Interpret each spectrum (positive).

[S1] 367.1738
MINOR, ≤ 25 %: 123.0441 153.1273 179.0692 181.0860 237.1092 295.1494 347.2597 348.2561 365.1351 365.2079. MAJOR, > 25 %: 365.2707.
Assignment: Best ion formula, uncertain: C17H28NaO7+. The call may need more than this one scan. Some main peaks are unassigned, so the spectrum may be mixed. tR 398 s.

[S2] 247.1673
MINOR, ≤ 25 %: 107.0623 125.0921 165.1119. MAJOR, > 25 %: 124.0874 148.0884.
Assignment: Best ion formula, uncertain: C12H19N6+. Confidence 0.74. tR 546 s.
Peak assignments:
  148.0884: C8H10N3+ (C4H9N3 lost)
  124.0874: C6H10N3+ (C6H9N3 lost)

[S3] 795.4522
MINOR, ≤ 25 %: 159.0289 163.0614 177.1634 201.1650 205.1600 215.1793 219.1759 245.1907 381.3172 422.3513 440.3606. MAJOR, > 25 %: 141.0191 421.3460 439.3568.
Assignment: Composition C42H67O14+; not identified further. A better scan would help confirm this. tR 337 s.

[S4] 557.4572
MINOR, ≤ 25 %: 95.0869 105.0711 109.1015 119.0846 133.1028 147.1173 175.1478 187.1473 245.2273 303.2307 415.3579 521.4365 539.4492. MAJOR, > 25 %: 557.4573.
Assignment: Best ion formula, uncertain: C36H61O4+. tR 390 s.

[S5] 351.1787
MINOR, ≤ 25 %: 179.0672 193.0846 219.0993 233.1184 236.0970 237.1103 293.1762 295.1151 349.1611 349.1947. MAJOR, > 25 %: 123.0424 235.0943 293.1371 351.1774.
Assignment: C17H28NaO6+; most likely C17H28O6 as [M+Na]+. No structure assigned. Confidence 0.84. tR 552 s.
Peak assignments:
  351.1774: C17H28NaO6+ (precursor)
  293.1762: C17H25O4+ (H3NaO2 lost)
  293.1371: C14H22NaO5+ (C3H6O lost)
  237.1103: C11H18NaO4+ (C6H10O2 lost)
  235.0943: C11H16NaO4+ (C6H12O2 lost)
  233.1184: C14H17O3+ (C3H11NaO3 lost)
  219.0993: C11H16NaO3+ (C6H12O3 lost)
  193.0846: C9H14NaO3+ (C8H14O3 lost)
  123.0424: C5H8NaO2+

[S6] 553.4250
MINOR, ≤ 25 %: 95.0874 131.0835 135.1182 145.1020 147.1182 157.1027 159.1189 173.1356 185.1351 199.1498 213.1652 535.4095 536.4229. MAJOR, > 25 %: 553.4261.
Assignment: Best ion formula, uncertain: C36H57O4+. Confidence 0.69. tR 369 s.
Peak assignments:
  553.4261: C36H57O4+ (precursor)
  536.4229: C36H56O3+•
  213.1652: C16H21+
  199.1498: C15H19+
  157.1027: C12H13+
  147.1182: C11H15+
  145.1020: C11H13+
  135.1182: C10H15+

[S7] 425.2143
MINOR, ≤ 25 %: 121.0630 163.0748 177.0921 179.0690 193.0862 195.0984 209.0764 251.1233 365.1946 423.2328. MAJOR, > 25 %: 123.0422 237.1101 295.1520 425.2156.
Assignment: C20H34NaO8+; most likely C20H34O8 as [M+Na]+. No structure assigned. Confidence 0.90. tR 550 s.
Peak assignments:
  425.2156: C20H34NaO8+ (precursor)
  365.1946: C18H30NaO6+ (C2H4O2 lost)
  295.1520: C14H24NaO5+ (C6H10O3 lost)
  237.1101: C11H18NaO4+ (C9H16O4 lost)
  193.0862: C11H13O3+
  179.0690: C8H12NaO3+
  177.0921: C11H13O2+
  163.0748: C8H12NaO2+
  123.0422: C5H8NaO2+
  121.0630: C6H10NaO+

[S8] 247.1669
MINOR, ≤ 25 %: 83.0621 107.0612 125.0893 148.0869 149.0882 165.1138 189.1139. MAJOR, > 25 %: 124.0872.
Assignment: Best ion formula, uncertain: C12H19N6+. Confidence 0.74. tR 513 s.
Peak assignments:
  189.1139: C10H13N4+ (C2H6N2 lost)
  165.1138: C8H13N4+ (C4H6N2 lost)
  148.0869: C8H10N3+ (C4H9N3 lost)
  124.0872: C6H10N3+ (C6H9N3 lost)
  107.0612: C6H7N2+ (C6H12N4 lost)

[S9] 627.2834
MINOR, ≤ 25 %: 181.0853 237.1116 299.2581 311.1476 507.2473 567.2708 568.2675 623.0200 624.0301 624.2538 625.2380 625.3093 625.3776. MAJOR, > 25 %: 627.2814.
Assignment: Best ion formula, uncertain: C35H39N4O7+. A better scan would help confirm this. tR 360 s.

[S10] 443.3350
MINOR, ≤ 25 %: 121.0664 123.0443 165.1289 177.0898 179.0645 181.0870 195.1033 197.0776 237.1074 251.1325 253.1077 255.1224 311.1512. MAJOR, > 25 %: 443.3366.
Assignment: By mass alone: 165.1289 C11H17O+, 121.0664 C8H9O+. tR 454 s.

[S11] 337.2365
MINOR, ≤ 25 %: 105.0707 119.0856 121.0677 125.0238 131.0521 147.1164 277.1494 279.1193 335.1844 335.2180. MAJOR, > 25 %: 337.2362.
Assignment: Best ion formula, uncertain: C18H34NaO4+. A better scan would help confirm this. tR 346 s.

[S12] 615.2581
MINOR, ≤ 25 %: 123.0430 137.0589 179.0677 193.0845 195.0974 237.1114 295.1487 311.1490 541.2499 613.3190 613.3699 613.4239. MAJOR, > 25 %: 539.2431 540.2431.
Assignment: Best ion formula, uncertain: C34H40NaO9+. Confidence 0.54. tR 492 s.
Peak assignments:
  311.1490: C14H24NaO6+
  237.1114: C11H18NaO4+
  193.0845: C9H14NaO3+
  137.0589: C6H10NaO2+
  123.0430: C5H8NaO2+

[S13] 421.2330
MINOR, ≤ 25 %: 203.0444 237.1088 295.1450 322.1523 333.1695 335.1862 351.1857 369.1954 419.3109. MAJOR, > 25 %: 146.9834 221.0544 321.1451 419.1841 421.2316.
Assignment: Not annotated. tR 403 s.

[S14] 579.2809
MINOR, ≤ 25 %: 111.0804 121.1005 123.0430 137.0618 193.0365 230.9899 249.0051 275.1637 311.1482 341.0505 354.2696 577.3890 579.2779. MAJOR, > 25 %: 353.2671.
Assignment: Probably SQMG 16:0, C25H48O11S, as [M+Na]+. Confidence 0.71. tR 393 s.
Peak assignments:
  579.2779: C25H48NaO11S+ (precursor)
  353.2671: C19H38NaO4+
  193.0365: C6H9O7+
  123.0430: C5H8NaO2+
  111.0804: C7H11O+

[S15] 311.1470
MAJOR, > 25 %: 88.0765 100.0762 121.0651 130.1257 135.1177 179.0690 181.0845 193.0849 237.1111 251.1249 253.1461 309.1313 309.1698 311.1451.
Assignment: Best ion formula, uncertain: C14H24NaO6+. A better scan would help confirm this. tR 545 s.

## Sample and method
Organism or sample type: Ceratotherium simum simum
Mass spectrometer: maXis
Study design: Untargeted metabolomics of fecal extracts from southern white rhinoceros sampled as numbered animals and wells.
Sample: method: C18 RP-UHPLC, positive mode, Bruker maXis Impact; extract: methanol; material: feces
Title: SD Zoo - TheWilds - Maxis
MassIVE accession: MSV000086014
